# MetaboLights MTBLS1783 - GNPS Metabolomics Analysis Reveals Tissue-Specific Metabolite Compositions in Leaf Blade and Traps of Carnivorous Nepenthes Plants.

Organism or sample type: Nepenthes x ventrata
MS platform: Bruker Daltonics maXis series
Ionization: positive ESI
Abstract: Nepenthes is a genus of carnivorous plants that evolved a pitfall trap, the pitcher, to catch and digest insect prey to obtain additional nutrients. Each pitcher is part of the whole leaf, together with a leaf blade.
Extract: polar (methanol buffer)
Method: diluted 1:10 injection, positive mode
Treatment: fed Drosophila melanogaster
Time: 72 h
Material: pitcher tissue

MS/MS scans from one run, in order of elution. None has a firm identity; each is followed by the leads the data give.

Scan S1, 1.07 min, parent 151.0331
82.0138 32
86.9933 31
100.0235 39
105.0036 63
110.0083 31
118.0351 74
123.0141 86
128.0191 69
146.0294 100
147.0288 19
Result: No confident formula. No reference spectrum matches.

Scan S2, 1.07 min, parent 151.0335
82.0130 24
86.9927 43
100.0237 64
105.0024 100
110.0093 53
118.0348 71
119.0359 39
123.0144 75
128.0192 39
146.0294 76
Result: No confident formula. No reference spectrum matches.

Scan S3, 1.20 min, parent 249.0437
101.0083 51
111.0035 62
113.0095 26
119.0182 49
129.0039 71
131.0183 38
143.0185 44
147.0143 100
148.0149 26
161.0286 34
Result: No confident formula. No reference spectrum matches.

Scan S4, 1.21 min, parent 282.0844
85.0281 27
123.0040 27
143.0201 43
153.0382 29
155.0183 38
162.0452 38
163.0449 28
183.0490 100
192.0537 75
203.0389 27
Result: Low-mass fragments fit 85.0281 C4H5O2+. No confident formula. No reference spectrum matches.

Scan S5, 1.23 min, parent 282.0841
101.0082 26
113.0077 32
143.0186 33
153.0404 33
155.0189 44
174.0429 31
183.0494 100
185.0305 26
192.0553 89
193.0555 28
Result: No confident formula. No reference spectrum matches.

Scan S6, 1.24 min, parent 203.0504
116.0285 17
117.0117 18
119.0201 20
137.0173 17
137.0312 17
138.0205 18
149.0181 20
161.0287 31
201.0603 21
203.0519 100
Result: Neutral losses: 3 H2O to 149.0181. No confident formula. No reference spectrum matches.

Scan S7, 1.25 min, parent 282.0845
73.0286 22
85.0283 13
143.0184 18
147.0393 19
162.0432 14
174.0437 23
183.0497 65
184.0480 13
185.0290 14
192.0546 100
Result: Low-mass fragments fit 85.0283 C4H5O2+, 73.0286 C3H5O2+. No confident formula. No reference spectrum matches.

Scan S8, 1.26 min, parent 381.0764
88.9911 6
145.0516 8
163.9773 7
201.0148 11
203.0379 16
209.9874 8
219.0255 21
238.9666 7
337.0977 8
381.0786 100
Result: Tentative composition C15H18NaO10+. This scan alone may not settle the call.

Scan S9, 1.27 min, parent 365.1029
82.0159 6
130.0146 6
138.0411 6
143.0204 7
155.0194 12 C3H7O7+
161.0273 6
185.0404 37 C6H10NaO5+
203.0532 52 C6H12NaO6+
274.0832 6
365.1039 100 precursor
Result: Tentative composition C12H22NaO11+.

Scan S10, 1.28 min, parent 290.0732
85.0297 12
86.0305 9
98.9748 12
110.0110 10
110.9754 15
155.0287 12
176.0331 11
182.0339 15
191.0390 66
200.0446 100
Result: Neutral losses: C6H12O6 to 110.0110. No confident formula. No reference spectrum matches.

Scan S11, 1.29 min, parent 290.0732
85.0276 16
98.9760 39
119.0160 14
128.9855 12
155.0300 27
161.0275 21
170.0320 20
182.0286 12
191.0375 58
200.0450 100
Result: No confident formula. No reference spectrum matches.

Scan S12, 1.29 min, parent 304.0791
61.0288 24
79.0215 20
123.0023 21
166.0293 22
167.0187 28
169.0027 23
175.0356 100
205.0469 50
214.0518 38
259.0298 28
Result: Tentative composition C15H14NO6+. This scan alone may not settle the call. Much of the strong signal is not assigned to this ion.

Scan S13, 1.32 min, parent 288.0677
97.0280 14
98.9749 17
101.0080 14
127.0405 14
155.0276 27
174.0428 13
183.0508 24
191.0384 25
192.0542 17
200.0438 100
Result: Tentative composition C9H15NNaO8+. Another ion of the same compound would help confirm this. Much of the strong signal is not assigned to this ion.

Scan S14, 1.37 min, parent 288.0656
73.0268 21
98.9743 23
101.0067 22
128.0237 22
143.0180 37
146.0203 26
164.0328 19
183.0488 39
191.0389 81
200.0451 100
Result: No confident formula. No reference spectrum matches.

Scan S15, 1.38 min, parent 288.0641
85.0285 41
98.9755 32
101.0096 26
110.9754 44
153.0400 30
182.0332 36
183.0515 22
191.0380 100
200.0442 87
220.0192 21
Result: Low-mass fragments fit 85.0285 C4H5O2+. Ranked ion formulas (unconfirmed): C10H14N3O5S+ (score 0.36, explains 79%). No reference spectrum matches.

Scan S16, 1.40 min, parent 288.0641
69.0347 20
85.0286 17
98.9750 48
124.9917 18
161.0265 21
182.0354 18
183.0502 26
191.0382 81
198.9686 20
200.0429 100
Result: Low-mass fragments fit 85.0286 C4H5O2+. Ranked ion formulas (unconfirmed): C10H14N3O5S+ (score 0.37, explains 67%). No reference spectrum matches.

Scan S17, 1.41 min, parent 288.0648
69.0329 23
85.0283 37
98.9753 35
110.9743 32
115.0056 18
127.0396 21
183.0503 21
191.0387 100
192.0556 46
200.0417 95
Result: Low-mass fragments fit 85.0283 C4H5O2+. No confident formula. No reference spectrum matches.

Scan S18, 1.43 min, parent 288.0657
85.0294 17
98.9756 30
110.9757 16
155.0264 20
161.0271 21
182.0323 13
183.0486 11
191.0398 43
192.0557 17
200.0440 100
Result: Low-mass fragments fit 85.0294 C4H5O2+. No confident formula. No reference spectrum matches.

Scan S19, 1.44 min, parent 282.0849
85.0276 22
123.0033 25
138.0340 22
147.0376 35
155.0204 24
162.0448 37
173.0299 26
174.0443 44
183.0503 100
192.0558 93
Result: No confident formula. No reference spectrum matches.

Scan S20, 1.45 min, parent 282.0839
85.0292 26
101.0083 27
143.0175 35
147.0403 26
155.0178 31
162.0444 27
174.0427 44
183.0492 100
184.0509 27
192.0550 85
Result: Low-mass fragments fit 85.0292 C4H5O2+. No confident formula. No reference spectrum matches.

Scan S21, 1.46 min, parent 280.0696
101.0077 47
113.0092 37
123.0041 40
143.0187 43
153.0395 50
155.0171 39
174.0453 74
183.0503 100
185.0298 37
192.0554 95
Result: No confident formula. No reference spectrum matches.

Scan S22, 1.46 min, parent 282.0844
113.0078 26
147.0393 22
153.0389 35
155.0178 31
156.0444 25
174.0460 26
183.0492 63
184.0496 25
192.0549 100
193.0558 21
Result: Ranked ion formulas (unconfirmed): C13H11F3N3O+ (score 0.20, explains 79%). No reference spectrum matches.

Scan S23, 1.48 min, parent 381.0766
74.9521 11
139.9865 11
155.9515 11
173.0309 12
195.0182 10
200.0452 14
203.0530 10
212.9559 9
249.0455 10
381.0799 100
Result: Tentative composition C15H18NaO10+. This scan alone may not settle the call.

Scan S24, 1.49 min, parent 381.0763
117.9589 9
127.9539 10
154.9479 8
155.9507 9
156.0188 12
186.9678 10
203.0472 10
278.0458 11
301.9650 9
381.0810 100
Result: Tentative composition C15H18NaO10+. This scan alone may not settle the call.

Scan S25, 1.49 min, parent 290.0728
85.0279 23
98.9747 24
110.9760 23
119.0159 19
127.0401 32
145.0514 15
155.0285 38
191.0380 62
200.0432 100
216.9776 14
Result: Low-mass fragments fit 85.0279 C4H5O2+. No confident formula. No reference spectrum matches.

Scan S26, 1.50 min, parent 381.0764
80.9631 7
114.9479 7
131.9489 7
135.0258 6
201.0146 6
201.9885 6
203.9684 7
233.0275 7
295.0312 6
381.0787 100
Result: Tentative composition C15H18NaO10+. This scan alone may not settle the call.

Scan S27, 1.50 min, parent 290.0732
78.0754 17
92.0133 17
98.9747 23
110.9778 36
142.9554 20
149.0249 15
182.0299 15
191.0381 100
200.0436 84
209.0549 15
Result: No confident formula. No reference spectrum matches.

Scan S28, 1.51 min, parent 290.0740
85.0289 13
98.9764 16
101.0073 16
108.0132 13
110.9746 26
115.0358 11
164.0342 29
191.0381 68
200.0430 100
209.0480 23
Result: Low-mass fragments fit 85.0289 C4H5O2+. No confident formula. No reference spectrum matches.

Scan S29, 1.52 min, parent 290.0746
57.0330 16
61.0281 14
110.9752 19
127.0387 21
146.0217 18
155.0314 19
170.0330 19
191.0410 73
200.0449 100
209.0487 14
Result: Low-mass fragments fit 61.0281 C2H5O2+, 57.0330 C3H5O+. No confident formula. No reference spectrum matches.

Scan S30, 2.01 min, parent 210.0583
68.9971 64 C3HO2+
82.1110 10
87.0086 9 C3H3O3+
115.0023 16 C4H3O4+ (loss of C2H9NO3)
120.0043 9
129.0187 100 C5H5O4+ (loss of CH7NO3)
139.0014 43
144.0055 11 C5H4O5+•
147.0258 13
157.0143 49
Result: Likely Citric acid, O=C(O)CC(O)(CC(=O)O)C(=O)O (C6H8O7, [M+NH4]+).
Chance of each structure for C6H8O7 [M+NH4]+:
- Citric acid, O=C(O)CC(O)(CC(=O)O)C(=O)O 0.80
- other 0.20

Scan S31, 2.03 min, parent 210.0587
68.9964 21 C3HO2+
105.0156 5
111.0072 9 C5H3O3+ (loss of CH9NO4)
129.0173 100 C5H5O4+ (loss of CH7NO3)
139.0019 53
147.0292 13 C5H7O5+ (loss of CH5NO2)
157.0139 14 C6H5O5+ (loss of 2 H2O + NH3)
158.0156 5
175.0219 6
180.9999 4
Result: Likely Citric acid, O=C(O)CC(O)(CC(=O)O)C(=O)O (C6H8O7, [M+NH4]+).
Chance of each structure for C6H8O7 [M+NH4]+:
- Citric acid, O=C(O)CC(O)(CC(=O)O)C(=O)O 0.82
- other 0.18

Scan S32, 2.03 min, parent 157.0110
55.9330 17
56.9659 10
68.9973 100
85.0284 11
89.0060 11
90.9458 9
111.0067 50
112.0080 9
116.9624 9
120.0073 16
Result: Neutral losses: CH2O2 to 111.0067. Low-mass fragments fit 85.0284 C4H5O2+. No confident formula. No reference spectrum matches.

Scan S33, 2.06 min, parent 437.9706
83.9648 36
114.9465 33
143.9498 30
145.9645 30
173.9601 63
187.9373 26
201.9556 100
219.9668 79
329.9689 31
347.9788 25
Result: Reads as inorganic or metal-containing ion. This scan alone may not settle the call.

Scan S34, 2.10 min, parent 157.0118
55.0173 9 C3H3O+
56.0475 5
67.0181 10 C4H3O+ (loss of C2H2O4)
68.9975 96 C3HO2+ (loss of C3H4O3)
73.0287 5 C3H5O2+ (loss of C3O3)
111.0070 100 C5H3O3+ (loss of CH2O2)
111.0396 6
112.0101 15
125.0143 7
139.0000 9
Result: C6H5O5+; most likely C6H4O5 as [M+H]+. No structure assigned. This scan alone may not settle the call.
Chance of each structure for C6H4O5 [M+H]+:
- 4-hydroxy-6-oxopyran-2-carboxylic acid, O=C(O)c1cc(O)cc(=O)o1 0.19
- 2-hydroxy-6-oxopyran-4-carboxylic acid, O=C(O)c1cc(O)oc(=O)c1 0.08
- other 0.73
